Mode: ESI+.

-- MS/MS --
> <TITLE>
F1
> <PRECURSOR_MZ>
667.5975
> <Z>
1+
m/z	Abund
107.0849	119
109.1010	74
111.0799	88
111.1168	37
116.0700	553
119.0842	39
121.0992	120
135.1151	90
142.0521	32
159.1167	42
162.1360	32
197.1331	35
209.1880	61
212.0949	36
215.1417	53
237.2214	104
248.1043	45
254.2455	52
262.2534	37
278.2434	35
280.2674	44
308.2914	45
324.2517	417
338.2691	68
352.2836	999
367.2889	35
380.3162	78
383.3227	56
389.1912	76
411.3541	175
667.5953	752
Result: Tentative composition C40H79N2O5+. (p = 0.54). Retention 937 s.
Peak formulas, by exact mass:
667.5953: C40H79N2O5+ precursor
352.2836: C21H38NO3+
324.2517: C19H34NO3+
215.1417: C15H19O+
209.1880: C14H25O+
159.1167: C12H15+
116.0700: C5H10NO2+
111.0799: C7H11O+
109.1010: C8H13+
107.0849: C8H11+

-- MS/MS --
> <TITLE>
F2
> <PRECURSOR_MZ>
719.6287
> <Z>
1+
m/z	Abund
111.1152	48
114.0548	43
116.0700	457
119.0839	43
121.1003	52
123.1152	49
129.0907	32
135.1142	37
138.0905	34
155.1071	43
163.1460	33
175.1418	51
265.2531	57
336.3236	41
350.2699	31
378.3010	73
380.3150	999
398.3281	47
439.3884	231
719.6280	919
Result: Tentative composition C44H83N2O5+. (p = 0.57). Retention 946 s.
Peak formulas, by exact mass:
719.6280: C44H83N2O5+ precursor
439.3884: C26H51N2O3+
380.3150: C23H42NO3+
336.3236: C22H42NO+
116.0700: C5H10NO2+
114.0548: C5H8NO2+

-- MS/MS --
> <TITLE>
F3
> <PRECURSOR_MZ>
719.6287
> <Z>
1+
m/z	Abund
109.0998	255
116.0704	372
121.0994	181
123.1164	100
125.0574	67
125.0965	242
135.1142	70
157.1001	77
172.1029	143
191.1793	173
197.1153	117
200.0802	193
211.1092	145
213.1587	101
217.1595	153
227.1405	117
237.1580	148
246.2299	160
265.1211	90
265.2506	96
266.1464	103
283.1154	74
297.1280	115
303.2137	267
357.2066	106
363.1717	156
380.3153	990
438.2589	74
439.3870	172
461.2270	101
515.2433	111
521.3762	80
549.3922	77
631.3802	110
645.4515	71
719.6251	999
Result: By mass alone: 157.1001 C12H13+, 123.1164 C9H15+, 116.0704 C5H10NO2+. Retention 950 s.

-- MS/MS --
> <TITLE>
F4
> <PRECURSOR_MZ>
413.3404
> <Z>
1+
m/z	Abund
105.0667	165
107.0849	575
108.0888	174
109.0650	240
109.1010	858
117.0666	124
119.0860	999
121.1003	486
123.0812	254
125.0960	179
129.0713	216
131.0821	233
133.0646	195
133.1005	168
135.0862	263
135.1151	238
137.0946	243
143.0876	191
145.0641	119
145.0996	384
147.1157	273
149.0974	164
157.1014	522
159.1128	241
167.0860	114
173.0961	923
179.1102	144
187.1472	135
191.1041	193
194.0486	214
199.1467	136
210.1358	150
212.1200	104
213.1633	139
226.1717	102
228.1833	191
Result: C28H45O2+; most likely C28H44O2 as [M+H]+. No structure assigned. Likely class: Steroids and steroid derivatives. (p = 0.78). Retention 949 s.
Peak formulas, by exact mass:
213.1633: C16H21+
199.1467: C15H19+
187.1472: C14H19+
173.0961: C12H13O+
147.1157: C11H15+
145.0996: C11H13+
145.0641: C10H9O+
137.0946: C9H13O+
133.0646: C9H9O+
125.0960: C8H13O+
109.1010: C8H13+
109.0650: C7H9O+
107.0849: C8H11+
Chance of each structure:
1alpha-hydroxyvitamin D2, C=C1C(=CC=C2CCCC3(C)C2CCC3C(C)C=CC(C)C(C)C)CC(O)CC1O as [M+H]+ (50%)
C=C1C(=CC=C2CCCC3(C)C2CCC3C(C)CCCC(C)C)CC(O)C(=C)C1O as [M+H]+ (11%)
1alpha,25-Dihydroxy-2Z-ethylidene-19-norvitamin D3, CC=C1C(O)CC(=CC=C2CCCC3(C)C2CCC3C(C)CCCC(C)(C)O)CC1O as [M+H-H2O]+ (5%)
not listed (34%)

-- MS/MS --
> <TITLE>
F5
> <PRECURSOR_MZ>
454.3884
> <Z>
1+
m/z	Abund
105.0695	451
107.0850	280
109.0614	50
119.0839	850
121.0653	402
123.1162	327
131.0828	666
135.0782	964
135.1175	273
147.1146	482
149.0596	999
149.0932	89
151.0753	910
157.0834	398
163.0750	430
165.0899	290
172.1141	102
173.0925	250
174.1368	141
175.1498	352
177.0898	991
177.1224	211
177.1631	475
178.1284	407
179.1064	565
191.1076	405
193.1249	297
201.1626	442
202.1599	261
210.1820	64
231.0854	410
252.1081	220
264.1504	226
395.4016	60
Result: Tentative composition C27H52NO4+. Retention 943 s.

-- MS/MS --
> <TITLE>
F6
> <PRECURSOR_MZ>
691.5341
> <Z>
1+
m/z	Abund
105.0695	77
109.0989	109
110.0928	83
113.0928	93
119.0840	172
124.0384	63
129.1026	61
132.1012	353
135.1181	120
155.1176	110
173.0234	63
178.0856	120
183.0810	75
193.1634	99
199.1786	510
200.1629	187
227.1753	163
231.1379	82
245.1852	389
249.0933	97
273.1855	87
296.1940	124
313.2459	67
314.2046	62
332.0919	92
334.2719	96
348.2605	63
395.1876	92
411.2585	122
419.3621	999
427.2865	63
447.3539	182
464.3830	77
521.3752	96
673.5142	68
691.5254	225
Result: By mass alone: 155.1176 C8H15N2O+, 132.1012 C6H14NO2+, 124.0384 C6H6NO2+, 105.0695 C8H9+. Retention 942 s.

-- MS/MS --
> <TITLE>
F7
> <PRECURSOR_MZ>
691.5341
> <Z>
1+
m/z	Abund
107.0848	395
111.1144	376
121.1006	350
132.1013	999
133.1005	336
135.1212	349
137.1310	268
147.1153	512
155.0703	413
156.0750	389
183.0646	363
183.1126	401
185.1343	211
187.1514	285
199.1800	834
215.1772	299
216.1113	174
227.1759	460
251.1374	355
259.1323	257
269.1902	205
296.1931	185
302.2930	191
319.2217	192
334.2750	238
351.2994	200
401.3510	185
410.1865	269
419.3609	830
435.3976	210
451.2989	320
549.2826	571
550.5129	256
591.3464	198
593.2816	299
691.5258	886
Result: Precursor loses C2H8NO4P to 550.5129. By mass alone: 132.1013 C6H14NO2+, 107.0848 C8H11+. Retention 946 s.

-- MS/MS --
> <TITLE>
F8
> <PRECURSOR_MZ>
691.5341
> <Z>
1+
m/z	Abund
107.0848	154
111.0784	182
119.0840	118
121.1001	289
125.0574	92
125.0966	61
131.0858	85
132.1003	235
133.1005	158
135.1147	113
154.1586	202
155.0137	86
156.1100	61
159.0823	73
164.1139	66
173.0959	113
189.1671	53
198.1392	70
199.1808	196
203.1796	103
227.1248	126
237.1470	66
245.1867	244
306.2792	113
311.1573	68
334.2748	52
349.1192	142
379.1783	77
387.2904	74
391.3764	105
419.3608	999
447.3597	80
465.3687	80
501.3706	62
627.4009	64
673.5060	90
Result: By mass alone: 154.1586 C10H20N+, 107.0848 C8H11+. Retention 943 s.

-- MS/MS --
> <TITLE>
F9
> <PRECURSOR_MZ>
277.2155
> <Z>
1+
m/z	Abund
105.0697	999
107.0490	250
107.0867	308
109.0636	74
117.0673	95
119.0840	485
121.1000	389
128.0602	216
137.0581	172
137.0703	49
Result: Tentative composition C18H29O2+. This spectrum alone may not be enough to confirm it. (p = 0.76). Retention 945 s.
Peak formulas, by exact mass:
137.0581: C8H9O2+
119.0840: C9H11+
109.0636: C7H9O+
107.0490: C7H7O+
105.0697: C8H9+

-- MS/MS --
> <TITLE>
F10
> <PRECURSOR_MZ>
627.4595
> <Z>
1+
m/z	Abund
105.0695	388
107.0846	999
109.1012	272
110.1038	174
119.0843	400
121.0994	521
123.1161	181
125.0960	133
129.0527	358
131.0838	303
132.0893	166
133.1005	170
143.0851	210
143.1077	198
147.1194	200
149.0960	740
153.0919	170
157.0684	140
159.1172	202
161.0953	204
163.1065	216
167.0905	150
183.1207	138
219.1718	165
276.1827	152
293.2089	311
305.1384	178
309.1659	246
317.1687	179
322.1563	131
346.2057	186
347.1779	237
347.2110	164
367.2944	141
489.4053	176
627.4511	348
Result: Tentative composition C39H63O6+. Retention 948 s.

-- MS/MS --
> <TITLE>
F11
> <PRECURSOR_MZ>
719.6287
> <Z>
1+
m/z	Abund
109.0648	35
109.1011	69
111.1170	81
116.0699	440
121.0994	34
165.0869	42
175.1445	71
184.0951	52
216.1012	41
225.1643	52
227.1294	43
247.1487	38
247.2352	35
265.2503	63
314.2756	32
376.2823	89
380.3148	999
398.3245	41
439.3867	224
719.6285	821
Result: Ranked ion formulas (unconfirmed): C44H83N2O5+ (score 0.34, explains 67%). By mass alone: 116.0699 C5H10NO2+, 109.1011 C8H13+. Retention 947 s.

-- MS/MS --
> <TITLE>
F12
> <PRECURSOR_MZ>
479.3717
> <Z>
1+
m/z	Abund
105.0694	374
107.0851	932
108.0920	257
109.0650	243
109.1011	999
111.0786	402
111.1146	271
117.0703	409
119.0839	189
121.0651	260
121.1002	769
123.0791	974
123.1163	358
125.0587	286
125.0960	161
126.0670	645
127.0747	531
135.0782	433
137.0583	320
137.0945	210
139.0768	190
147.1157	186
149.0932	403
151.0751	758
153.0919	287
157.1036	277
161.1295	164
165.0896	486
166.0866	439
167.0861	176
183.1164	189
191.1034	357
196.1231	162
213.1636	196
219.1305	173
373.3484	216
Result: Tentative composition C29H51O5+. (p = 0.81). Retention 951 s.
Peak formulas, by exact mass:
213.1636: C16H21+
196.1231: C15H16+•
183.1164: C14H15+
165.0896: C10H13O2+
151.0751: C9H11O2+
147.1157: C11H15+
137.0945: C9H13O+
137.0583: C8H9O2+
127.0747: C7H11O2+
125.0960: C8H13O+
125.0587: C7H9O2+
123.1163: C9H15+
123.0791: C8H11O+
121.0651: C8H9O+
117.0703: C9H9+
109.1011: C8H13+
109.0650: C7H9O+
107.0851: C8H11+
105.0694: C8H9+

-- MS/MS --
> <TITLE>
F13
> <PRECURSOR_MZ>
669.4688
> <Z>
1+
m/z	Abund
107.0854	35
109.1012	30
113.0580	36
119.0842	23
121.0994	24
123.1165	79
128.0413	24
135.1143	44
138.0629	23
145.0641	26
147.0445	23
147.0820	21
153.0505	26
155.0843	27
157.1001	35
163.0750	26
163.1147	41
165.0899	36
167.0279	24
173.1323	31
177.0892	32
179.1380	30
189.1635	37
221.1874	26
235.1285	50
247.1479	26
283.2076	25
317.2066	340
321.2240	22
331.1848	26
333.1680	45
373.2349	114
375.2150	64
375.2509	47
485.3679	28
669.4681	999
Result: By mass alone: 157.1001 C12H13+, 155.0843 C12H11+, 123.1165 C9H15+, 109.1012 C8H13+, 107.0854 C8H11+. Retention 944 s.

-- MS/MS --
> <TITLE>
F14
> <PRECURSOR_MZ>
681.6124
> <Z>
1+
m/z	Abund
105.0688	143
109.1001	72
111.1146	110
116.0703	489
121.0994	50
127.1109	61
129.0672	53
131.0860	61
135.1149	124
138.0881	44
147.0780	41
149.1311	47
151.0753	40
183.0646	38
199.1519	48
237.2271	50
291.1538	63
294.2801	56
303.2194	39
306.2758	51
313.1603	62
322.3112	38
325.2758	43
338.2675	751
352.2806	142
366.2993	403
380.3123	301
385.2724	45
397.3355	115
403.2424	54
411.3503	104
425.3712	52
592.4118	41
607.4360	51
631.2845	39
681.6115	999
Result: Tentative composition C41H81N2O5+. Likely class: Carboxylic acids and derivatives. (p = 0.64). Retention 947 s.
Peak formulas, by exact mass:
681.6115: C41H81N2O5+ precursor
425.3712: C25H49N2O3+
366.2993: C22H40NO3+
338.2675: C20H36NO3+
183.0646: C9H11O4+
151.0753: C9H11O2+
149.1311: C11H17+
127.1109: C8H15O+
116.0703: C5H10NO2+
109.1001: C8H13+
105.0688: C8H9+
Chance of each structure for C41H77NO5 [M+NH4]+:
2-[9-[(Z)-docos-13-enoyl]oxyheptadecanoylamino]acetic acid, CCCCCCCCC=CCCCCCCCCCCCC(=O)OC(CCCCCCCC)CCCCCCCC(=O)NCC(=O)O (5%)
2-[9-[(Z)-octadec-9-enoyl]oxyhenicosanoylamino]acetic acid, CCCCCCCCC=CCCCCCCCC(=O)OC(CCCCCCCCCCCC)CCCCCCCC(=O)NCC(=O)O (5%)
2-[9-[(Z)-icos-11-enoyl]oxynonadecanoylamino]acetic acid, CCCCCCCCC=CCCCCCCCCCC(=O)OC(CCCCCCCCCC)CCCCCCCC(=O)NCC(=O)O (4%)
not listed (86%)

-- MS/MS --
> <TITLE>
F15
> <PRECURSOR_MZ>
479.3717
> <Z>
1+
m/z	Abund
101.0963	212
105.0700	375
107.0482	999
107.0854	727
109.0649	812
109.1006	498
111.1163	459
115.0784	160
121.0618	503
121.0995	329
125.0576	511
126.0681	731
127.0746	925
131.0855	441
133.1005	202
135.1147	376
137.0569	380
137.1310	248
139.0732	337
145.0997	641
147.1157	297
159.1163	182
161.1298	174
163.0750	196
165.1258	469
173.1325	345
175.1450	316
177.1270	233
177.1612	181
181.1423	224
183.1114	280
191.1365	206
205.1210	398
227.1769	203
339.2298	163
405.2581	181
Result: Tentative composition C29H51O5+. (p = 0.81). Retention 945 s.
Peak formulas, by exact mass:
205.1210: C13H17O2+
177.1270: C12H17O+
173.1325: C13H17+
165.1258: C11H17O+
163.0750: C10H11O2+
159.1163: C12H15+
147.1157: C11H15+
145.0997: C11H13+
137.1310: C10H17+
131.0855: C10H11+
127.0746: C7H11O2+
111.1163: C8H15+
109.1006: C8H13+
109.0649: C7H9O+
107.0854: C8H11+
107.0482: C7H7O+
105.0700: C8H9+
101.0963: C6H13O+

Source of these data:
Organism or sample type: Oldenlandia diffusa
Instrument: 6545 Q-TOF LC/MS
Study design: Herbal medicine extract of Oldenlandia diffusa (BHSSC) was prepared with 50% ethanol and profiled by LC-Q-TOF in positive ion mode. Five replicate data-dependent acquisition runs are provided with no comparison groups.
Preparation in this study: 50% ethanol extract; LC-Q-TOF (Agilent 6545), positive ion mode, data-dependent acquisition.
Extract: 50% ethanol
Material: herbal medicine (traditional Chinese medicine) extract
Project: TCM BHSSC 50% EtOH extract Positive ion data
Tags: TCM, 50% EtOH extract
